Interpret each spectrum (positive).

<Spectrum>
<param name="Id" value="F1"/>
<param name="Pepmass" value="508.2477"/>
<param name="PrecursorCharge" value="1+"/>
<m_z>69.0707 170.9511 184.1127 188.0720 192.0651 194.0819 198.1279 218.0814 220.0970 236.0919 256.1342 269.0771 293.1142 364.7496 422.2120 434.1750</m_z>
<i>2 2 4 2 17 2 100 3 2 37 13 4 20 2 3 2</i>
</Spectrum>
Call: C28H34N3O6+; most likely C28H33N3O6 as [M+H]+. No structure assigned. Estimated probability 0.89. Elutes at 56.2 min.
Annotated peaks: 192.0651 C10H10NO3+; 198.1279 C14H16N+; 236.0919 C12H14NO4+; 256.1342 C16H18NO2+; 269.0771 C11H13N2O6+; 293.1142 C14H17N2O5+

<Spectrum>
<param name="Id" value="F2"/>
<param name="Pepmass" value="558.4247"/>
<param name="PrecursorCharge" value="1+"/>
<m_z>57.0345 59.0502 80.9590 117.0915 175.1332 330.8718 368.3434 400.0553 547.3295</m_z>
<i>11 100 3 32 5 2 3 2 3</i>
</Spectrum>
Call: [M+NH4]+ of C27H56O10, probably PPG (9), CC(O)COC(C)COC(C)COC(C)COC(C)COC(C)COC(C)COC(C)COC(C)CO. Likely class: Organooxygen compounds. Estimated probability 0.87. Elutes at 56.9 min.
Structure candidates for C27H56O10 [M+NH4]+, most likely first: PPG (9), CC(O)COC(C)COC(C)COC(C)COC(C)COC(C)COC(C)COC(C)COC(C)CO 0.87; none of these 0.13
Annotated peaks: 57.0345 C3H5O+; 59.0502 C3H7O+; 117.0915 C6H13O2+; 175.1332 C9H19O3+

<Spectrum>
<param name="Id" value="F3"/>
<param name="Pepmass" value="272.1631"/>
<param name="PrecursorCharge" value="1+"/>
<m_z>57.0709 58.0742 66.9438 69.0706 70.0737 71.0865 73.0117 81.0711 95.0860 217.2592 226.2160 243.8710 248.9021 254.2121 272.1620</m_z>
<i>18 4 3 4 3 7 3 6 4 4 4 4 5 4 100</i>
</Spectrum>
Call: C15H23NNaO2+; most likely C15H23NO2 as [M+Na]+. No structure assigned. Another ion of the same compound would help confirm this. Estimated probability 0.88. Elutes at 57.6 min.
Annotated peaks: 57.0709 C4H9+; 69.0706 C5H9+; 71.0865 C5H11+; 81.0711 C6H9+ (C9H14NNaO2 lost); 95.0860 C7H11+ (C8H12NNaO2 lost); 272.1620 precursor

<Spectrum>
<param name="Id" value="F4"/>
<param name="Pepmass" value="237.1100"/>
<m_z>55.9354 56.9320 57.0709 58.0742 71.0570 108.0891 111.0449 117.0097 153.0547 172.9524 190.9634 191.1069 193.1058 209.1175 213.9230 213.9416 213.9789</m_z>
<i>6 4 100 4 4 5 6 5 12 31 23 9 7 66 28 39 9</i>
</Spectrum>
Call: Small ions: 111.0449 C6H7O2+, 57.0709 C4H9+. Elutes at 57.1 min.

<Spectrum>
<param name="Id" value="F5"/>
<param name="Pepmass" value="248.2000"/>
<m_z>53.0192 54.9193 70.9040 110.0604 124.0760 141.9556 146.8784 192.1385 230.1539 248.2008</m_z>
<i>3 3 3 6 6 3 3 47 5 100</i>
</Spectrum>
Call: C16H26NO+; most likely C16H25NO as [M+H]+. No structure assigned. Estimated probability 0.76. Elutes at 56.1 min.
Annotated peaks: 110.0604 C6H8NO+ (C10H18 lost); 124.0760 C7H10NO+ (C9H16 lost); 192.1385 C12H18NO+ (C4H8 lost); 248.2008 precursor

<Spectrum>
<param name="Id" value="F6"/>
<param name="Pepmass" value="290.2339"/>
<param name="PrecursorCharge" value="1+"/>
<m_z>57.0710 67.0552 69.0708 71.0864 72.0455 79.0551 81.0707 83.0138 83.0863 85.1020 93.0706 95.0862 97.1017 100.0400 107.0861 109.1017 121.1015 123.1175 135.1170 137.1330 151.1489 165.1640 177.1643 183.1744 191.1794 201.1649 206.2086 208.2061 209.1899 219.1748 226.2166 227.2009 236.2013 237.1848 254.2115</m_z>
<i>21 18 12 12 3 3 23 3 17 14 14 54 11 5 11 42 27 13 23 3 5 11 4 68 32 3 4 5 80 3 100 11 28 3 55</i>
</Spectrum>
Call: C15H32NO4+; most likely C15H31NO4 as [M+H]+. No structure assigned. Estimated probability 0.88. Elutes at 57.6 min.
Annotated peaks: 57.0710 C4H9+; 67.0552 C5H7+; 69.0708 C5H9+; 71.0864 C5H11+; 81.0707 C6H9+; 83.0863 C6H11+; 85.1020 C6H13+; 93.0706 C7H9+ (C8H23NO4 lost); 95.0862 C7H11+ (C8H21NO4 lost); 97.1017 C7H13+ (C8H19NO4 lost); 100.0400 C4H6NO2+ (C11H26O2 lost); 107.0861 C8H11+ (C7H21NO4 lost); 109.1017 C8H13+ (C7H19NO4 lost); 121.1015 C9H13+ (C6H19NO4 lost); 123.1175 C9H15+ (C6H17NO4 lost); 135.1170 C10H15+ (C5H17NO4 lost); 151.1489 C11H19+ (C4H13NO4 lost); 165.1640 C12H21+ (C3H11NO4 lost); 183.1744 C12H23O+ (C3H9NO3 lost); 191.1794 C14H23+ (CH9NO4 lost); 208.2061 C14H26N+ (CH6O4 lost); 209.1899 C14H25O+ (CH7NO3 lost); 226.2166 C14H28NO+ (CH2O2 + H2O lost); 227.2009 C14H27O2+ (CH5NO2 lost); 236.2013 C15H26NO+ (3 H2O lost); 254.2115 C15H28NO2+ (2 H2O lost)

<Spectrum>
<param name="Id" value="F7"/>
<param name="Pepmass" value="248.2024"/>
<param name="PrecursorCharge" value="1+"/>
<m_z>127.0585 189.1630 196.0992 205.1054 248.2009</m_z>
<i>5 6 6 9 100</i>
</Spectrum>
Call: Best ion formula, uncertain: C16H26NO+. Elutes at 56.9 min.

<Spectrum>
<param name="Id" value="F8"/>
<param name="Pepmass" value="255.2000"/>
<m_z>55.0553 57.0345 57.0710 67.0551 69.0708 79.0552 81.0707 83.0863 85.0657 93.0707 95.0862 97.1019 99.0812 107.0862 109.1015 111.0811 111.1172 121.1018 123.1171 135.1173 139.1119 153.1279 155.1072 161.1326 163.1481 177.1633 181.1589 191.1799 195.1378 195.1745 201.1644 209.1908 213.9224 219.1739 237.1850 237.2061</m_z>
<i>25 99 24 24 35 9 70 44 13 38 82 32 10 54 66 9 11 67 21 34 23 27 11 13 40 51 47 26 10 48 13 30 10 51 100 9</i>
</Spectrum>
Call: Not annotated. Elutes at 56.2 min.

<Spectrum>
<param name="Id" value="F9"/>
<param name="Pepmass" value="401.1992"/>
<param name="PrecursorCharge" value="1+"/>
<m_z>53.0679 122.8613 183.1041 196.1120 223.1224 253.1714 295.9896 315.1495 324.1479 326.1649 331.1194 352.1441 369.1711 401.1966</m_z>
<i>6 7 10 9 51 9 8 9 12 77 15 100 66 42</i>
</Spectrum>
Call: Best ion formula, uncertain: C24H25N4O2+. Estimated probability 0.61. Elutes at 57.8 min.
Annotated peaks: 196.1120 C14H14N+; 223.1224 C15H15N2+ (C9H10N2O2 lost); 253.1714 C17H21N2+ (C7H4N2O2 lost); 315.1495 C21H19N2O+ (C3H6N2O lost); 326.1649 C22H20N3+ (C2H5NO2 lost); 331.1194 C19H15N4O2+ (C5H10 lost); 352.1441 C23H18N3O+ (CH7NO lost); 369.1711 C23H21N4O+ (CH4O lost); 401.1966 precursor

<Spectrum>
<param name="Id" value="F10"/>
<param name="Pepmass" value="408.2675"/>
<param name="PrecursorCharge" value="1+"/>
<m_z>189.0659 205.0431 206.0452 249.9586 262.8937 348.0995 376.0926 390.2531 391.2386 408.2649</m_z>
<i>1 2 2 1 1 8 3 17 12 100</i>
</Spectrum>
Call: Best ion formula, uncertain: C25H34N3O2+. A better scan would help confirm this. Estimated probability 0.86. Elutes at 56.8 min.
Annotated peaks: 189.0659 C10H9N2O2+; 390.2531 C25H32N3O+ (H2O lost); 391.2386 C25H31N2O2+ (NH3 lost); 408.2649 precursor

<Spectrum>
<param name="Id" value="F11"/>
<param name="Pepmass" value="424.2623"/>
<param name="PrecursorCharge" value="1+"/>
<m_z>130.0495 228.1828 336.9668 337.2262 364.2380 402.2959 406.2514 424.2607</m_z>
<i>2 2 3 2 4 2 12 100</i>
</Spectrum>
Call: C25H34N3O3+; most likely C25H33N3O3 as [M+H]+. No structure assigned. A better scan would help confirm this. Estimated probability 0.73. Elutes at 57.5 min.
Annotated peaks: 130.0495 C5H8NO3+; 364.2380 C23H30N3O+ (C2H4O2 lost); 406.2514 C25H32N3O2+ (H2O lost); 424.2607 precursor

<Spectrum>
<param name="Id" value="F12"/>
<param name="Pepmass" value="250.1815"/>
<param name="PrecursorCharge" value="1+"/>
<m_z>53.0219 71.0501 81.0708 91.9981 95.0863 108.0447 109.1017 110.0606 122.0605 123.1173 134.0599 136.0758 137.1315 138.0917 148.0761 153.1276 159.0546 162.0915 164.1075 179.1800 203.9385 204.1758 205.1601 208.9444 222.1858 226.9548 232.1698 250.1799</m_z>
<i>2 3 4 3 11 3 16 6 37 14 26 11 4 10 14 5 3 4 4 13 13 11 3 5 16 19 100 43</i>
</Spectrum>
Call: The ion is C15H24NO2+. A better scan would help confirm this. Estimated probability 0.98. Elutes at 56.9 min.
Annotated peaks: 95.0863 C7H11+ (C8H13NO2 lost); 109.1017 C8H13+ (C7H11NO2 lost); 110.0606 C6H8NO+ (C9H16O lost); 122.0605 C7H8NO+ (C8H16O lost); 123.1173 C9H15+ (C6H9NO2 lost); 134.0599 C8H8NO+ (C7H16O lost); 136.0758 C8H10NO+ (C7H14O lost); 138.0917 C8H12NO+ (C7H12O lost); 148.0761 C9H10NO+ (C6H14O lost); 153.1276 C10H17O+ (C5H7NO lost); 179.1800 C13H23+ (C2HNO2 lost); 204.1758 C14H22N+ (CH2O2 lost); 222.1858 C14H24NO+ (CO lost); 232.1698 C15H22NO+ (H2O lost); 250.1799 precursor

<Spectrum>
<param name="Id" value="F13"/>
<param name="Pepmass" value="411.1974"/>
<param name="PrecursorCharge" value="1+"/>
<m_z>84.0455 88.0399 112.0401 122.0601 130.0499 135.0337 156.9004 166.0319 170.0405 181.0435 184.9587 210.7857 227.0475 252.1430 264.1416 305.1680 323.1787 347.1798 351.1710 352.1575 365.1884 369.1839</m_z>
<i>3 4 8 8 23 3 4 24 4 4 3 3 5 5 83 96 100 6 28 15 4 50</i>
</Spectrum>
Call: Tentative formulas, best first: C20H31N2O5S+, score 0.65. If right, neutral C20H30N2O5S, [M+H]+. If C20H31N2O5S+: main product ions: 369.1839 C18H29N2O4S+, 365.1884 C19H29N2O3S+, 352.1575 C18H26NO4S+, 347.1798 C19H27N2O2S+, 323.1787 C17H27N2O2S+, 305.1680 C17H25N2OS+, 264.1416 C15H22NOS+, 252.1430 C14H22NOS+, 181.0435 C8H9N2OS+, 166.0319 C8H8NOS+, 130.0499 C5H8NO3+, 122.0601 C7H8NO+, 112.0401 C5H6NO2+, 88.0399 C3H6NO2+. Elutes at 57.9 min.

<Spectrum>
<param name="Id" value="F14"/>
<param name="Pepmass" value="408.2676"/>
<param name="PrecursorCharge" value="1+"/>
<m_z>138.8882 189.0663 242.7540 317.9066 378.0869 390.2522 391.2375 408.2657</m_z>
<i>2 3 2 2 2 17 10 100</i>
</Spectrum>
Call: Best ion formula, uncertain: C25H34N3O2+. A better scan would help confirm this. Elutes at 57.2 min.

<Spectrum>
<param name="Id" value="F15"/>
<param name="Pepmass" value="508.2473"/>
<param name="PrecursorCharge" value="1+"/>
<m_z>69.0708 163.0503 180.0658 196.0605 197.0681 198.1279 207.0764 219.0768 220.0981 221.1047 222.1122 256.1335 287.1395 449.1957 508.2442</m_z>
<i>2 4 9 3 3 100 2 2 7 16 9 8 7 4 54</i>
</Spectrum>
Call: C28H34N3O6+; most likely C28H33N3O6 as [M+H]+. No structure assigned. Estimated probability 0.87. Elutes at 56.6 min.
Annotated peaks: 180.0658 C9H10NO3+; 198.1279 C14H16N+; 220.0981 C12H14NO3+; 221.1047 C12H15NO3+•; 222.1122 C12H16NO3+; 256.1335 C16H18NO2+; 287.1395 C16H19N2O3+; 508.2442 precursor

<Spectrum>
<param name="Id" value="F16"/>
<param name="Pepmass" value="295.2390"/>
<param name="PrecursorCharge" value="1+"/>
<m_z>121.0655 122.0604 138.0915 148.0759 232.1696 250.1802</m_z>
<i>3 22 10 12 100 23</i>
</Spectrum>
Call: Best ion formula, uncertain: C17H31N2O2+. Estimated probability 0.85. Elutes at 57.7 min.
Annotated peaks: 122.0604 C7H8NO+ (C10H23NO lost); 138.0915 C8H12NO+ (C9H19NO lost); 148.0759 C9H10NO+ (C8H21NO lost); 232.1696 C15H22NO+ (C2H9NO lost); 250.1802 C15H24NO2+ (C2H7N lost)

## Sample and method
Source: Streptomyces coelicolor
MS platform: Diones UltiMate 3000
Preparation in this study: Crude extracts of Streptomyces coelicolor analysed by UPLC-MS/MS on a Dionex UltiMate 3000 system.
Study: Streptomyces data August 2019
Repository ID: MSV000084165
